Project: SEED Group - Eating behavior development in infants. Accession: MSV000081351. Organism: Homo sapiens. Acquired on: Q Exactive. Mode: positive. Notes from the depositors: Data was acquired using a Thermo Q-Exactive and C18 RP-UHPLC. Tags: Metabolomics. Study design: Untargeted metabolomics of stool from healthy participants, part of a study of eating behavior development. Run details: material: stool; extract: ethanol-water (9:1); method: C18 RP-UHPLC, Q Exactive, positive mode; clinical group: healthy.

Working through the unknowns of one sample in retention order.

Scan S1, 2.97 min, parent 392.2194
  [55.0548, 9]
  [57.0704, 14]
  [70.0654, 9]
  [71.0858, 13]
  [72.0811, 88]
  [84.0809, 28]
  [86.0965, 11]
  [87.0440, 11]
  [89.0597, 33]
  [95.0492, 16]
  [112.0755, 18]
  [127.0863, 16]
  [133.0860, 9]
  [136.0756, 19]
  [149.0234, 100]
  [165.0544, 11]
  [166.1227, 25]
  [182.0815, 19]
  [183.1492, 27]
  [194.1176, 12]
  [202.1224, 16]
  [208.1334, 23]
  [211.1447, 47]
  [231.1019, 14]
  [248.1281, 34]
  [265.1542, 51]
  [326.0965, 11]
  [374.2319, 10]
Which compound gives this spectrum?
Ion C20H30N3O5+, likely [M+H]+ of C20H29N3O5; structure open.

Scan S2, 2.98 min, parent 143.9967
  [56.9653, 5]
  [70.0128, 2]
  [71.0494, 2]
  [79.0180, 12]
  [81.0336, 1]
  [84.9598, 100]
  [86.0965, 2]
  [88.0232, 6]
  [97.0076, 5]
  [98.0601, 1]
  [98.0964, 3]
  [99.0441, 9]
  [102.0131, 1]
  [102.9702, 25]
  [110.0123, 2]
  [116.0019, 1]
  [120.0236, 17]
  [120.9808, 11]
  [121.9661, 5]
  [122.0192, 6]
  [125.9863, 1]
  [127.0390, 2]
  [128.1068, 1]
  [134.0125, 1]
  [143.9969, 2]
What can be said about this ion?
Likely inorganic or metal-containing ion.

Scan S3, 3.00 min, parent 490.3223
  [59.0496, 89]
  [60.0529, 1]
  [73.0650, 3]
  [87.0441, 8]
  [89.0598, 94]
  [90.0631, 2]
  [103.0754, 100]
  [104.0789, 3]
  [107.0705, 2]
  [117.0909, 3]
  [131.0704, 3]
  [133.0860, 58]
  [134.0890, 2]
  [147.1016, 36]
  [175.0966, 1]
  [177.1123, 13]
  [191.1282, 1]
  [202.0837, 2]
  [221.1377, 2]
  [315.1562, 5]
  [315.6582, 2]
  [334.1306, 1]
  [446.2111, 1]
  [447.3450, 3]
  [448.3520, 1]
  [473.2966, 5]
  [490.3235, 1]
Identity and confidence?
[M+NH4]+ of C21H44O11, probably COCCOCCOCCOCCOCCOCCOCCOCCOCCOCCO. Likely class: Organooxygen compounds.
Candidates for C21H44O11 [M+NH4]+, with the chance of each: 0.73 COCCOCCOCCOCCOCCOCCOCCOCCOCCOCCO; 0.27 something else

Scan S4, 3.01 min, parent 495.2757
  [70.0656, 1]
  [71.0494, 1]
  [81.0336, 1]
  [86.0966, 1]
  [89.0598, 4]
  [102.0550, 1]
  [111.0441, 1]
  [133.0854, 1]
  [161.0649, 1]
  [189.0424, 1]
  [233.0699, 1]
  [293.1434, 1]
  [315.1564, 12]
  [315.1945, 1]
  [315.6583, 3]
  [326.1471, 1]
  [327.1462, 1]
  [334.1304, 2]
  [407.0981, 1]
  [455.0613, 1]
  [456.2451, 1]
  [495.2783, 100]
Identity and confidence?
Best ion formula, uncertain: C21H44NaO11+. Another ion of the same compound would help confirm this.

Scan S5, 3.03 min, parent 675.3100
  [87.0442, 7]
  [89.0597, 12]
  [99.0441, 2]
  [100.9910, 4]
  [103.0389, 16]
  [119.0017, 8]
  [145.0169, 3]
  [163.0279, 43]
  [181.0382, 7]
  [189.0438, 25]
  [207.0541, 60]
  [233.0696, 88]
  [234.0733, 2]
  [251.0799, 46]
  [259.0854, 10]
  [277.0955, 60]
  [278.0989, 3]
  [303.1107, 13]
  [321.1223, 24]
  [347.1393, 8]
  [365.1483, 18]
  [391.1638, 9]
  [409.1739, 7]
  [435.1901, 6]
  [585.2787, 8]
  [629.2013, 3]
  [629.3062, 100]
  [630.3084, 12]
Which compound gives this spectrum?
Neutral losses: CH2O2 to 629.3062. Fragments with one fitting formula: 103.0389 C4H7O3+, 89.0597 C4H9O2+, 87.0442 C4H7O2+.

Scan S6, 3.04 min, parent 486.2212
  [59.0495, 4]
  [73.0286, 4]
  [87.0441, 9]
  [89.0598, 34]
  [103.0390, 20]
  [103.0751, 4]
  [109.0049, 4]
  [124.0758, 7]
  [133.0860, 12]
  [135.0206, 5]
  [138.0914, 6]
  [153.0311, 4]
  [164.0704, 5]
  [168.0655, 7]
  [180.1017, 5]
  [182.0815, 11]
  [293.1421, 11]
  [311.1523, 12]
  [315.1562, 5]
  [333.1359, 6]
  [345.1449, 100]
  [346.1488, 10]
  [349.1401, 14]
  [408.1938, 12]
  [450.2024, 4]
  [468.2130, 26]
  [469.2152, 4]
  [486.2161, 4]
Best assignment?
Fragments with one fitting formula: 103.0390 C4H7O3+, 89.0598 C4H9O2+, 87.0441 C4H7O2+. Candidate ion formulas, none certain: C21H38NNaO8P+ (score 0.23, explains 97%).

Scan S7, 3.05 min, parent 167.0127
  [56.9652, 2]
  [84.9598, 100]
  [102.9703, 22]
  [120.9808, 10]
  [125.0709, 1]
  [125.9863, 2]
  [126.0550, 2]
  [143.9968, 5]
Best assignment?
Likely inorganic or metal-containing ion.

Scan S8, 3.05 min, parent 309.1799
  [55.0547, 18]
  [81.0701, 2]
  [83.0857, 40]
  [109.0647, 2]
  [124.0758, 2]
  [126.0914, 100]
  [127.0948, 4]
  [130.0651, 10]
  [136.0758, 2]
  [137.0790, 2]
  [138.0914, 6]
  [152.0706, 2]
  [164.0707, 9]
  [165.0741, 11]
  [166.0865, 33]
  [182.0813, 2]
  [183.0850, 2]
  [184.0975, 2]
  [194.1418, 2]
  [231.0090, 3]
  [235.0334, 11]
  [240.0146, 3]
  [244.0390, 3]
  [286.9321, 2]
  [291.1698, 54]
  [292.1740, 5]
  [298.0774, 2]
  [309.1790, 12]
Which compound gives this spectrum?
Neutral losses: H2O to 291.1698. Best ion formula, uncertain: C16H25N2O4+. A better scan would help confirm this.
Candidates for C16H24N2O4 [M+H]+, with the chance of each: 0.12 COC(=O)C(CC(C)C)NC(=O)C(N)Cc1ccc(O)cc1 (in silico); 0.88 something else

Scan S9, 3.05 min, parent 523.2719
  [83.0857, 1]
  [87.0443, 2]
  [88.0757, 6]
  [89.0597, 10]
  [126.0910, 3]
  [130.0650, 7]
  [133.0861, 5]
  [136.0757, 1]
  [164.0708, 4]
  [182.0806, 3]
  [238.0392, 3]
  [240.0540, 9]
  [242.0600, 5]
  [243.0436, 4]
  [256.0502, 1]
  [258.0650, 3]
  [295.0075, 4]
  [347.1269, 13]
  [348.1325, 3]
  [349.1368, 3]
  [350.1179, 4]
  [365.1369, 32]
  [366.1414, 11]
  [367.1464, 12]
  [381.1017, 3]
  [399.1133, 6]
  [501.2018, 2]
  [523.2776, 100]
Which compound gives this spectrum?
Fragments with one fitting formula: 130.0650 C9H8N+, 89.0597 C4H9O2+, 88.0757 C4H10NO+.

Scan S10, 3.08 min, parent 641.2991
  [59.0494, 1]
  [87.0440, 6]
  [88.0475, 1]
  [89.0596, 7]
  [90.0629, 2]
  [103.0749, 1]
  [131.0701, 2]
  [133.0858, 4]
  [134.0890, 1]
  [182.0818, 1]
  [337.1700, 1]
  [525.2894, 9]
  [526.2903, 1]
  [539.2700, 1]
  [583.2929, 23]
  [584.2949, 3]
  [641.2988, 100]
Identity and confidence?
Ion C26H50NaO16+, likely [M+Na]+ of C26H50O16; structure open. Likely class: Carboxylic acids and derivatives.

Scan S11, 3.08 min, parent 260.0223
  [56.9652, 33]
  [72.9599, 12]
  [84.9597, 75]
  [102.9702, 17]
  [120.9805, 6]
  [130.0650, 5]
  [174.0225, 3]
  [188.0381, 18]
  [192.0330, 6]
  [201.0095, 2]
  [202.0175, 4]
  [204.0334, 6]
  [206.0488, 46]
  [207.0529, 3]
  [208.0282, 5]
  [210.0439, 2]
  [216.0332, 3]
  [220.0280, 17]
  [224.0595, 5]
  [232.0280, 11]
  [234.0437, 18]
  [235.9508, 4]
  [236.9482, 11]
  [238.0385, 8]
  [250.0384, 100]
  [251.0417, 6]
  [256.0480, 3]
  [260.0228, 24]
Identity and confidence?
Probably not a sample metabolite as such: calcium adduct ion, CaC11H10NO4+.

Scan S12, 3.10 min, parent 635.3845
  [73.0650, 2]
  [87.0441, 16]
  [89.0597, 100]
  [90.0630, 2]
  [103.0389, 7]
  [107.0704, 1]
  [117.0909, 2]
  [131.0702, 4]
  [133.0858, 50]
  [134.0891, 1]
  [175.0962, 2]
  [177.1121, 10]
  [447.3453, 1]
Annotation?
[M+H]+ of C28H58O15, probably HO-PEG14-OH, OCCOCCOCCOCCOCCOCCOCCOCCOCCOCCOCCOCCOCCOCCO. Likely class: Organooxygen compounds.
Candidates for C28H58O15 [M+H]+, with the chance of each: 0.83 HO-PEG14-OH, OCCOCCOCCOCCOCCOCCOCCOCCOCCOCCOCCOCCOCCOCCO; 0.17 something else

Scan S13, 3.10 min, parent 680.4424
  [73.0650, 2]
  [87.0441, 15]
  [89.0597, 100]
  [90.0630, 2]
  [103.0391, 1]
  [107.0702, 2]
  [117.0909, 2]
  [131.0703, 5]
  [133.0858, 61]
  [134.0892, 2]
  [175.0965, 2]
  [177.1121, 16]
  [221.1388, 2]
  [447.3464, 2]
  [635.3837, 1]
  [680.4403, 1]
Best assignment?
Ion C30H66NO15+, likely [M+NH4]+ of C30H62O15; structure open. Likely class: Organooxygen compounds.
Candidates for C30H62O15 [M+NH4]+, with the chance of each: 0.43 CCOCCOCCOCCOCCOCCOCCOCCOCCOCCOCCOCCOCCOCCOCCO; 0.17 OCCOCCOCCOCCOCCOCCOCCCCOCCOCCOCCOCCOCCOCCOCCO; 0.40 something else

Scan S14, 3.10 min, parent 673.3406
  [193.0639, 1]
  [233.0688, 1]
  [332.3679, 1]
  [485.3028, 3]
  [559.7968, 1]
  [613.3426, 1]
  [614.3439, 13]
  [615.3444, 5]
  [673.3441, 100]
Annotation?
Composition C28H58KO15+; not identified further. Another ion of the same compound would help confirm this.

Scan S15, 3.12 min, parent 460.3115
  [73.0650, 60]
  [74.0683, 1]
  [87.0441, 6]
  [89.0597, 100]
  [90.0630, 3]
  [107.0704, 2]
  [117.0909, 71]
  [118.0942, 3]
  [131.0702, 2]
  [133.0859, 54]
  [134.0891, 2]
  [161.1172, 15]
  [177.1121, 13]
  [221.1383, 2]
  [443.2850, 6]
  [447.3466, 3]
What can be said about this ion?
[M+NH4]+ of C20H42O10, probably PEG-10EO, CCOCCOCCOCCOCCOCCOCCOCCOCCOCCO. Likely class: Organooxygen compounds.
Candidates for C20H42O10 [M+NH4]+, with the chance of each: 0.74 PEG-10EO, CCOCCOCCOCCOCCOCCOCCOCCOCCOCCO; 0.26 something else

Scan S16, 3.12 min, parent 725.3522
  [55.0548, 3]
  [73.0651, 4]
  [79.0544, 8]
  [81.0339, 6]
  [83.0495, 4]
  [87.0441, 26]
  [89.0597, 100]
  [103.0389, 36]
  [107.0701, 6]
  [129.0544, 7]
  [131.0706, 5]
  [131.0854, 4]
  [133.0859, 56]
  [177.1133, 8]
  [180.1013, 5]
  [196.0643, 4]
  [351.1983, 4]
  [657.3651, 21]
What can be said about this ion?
Fragments with one fitting formula: 103.0389 C4H7O3+, 89.0597 C4H9O2+, 87.0441 C4H7O2+.

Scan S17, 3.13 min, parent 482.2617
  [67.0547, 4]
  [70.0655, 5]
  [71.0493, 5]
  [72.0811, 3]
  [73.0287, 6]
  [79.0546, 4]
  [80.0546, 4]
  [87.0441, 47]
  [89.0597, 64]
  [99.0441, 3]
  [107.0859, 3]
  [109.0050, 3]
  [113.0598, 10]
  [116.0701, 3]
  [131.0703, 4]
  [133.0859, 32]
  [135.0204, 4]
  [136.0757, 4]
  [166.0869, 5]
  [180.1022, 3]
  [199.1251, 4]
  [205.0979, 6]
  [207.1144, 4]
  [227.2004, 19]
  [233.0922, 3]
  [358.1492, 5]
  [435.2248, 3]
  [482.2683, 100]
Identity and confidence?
Fragments with one fitting formula: 113.0598 C6H9O2+, 89.0597 C4H9O2+, 87.0441 C4H7O2+.

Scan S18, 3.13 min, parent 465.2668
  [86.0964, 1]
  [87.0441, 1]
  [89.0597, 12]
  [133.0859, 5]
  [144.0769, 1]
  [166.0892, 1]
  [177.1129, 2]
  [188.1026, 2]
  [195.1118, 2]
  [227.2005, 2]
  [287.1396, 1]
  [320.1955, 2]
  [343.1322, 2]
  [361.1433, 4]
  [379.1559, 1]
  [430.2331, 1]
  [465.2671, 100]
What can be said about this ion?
Ion C20H42NaO10+, likely [M+Na]+ of C20H42O10; structure open. Likely class: Organooxygen compounds. Another ion of the same compound would help confirm this.

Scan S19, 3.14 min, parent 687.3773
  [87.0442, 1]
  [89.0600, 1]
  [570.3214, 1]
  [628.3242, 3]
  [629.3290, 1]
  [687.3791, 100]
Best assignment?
Best ion formula, uncertain: C29H60NaO16+. Another ion of the same compound would help confirm this.
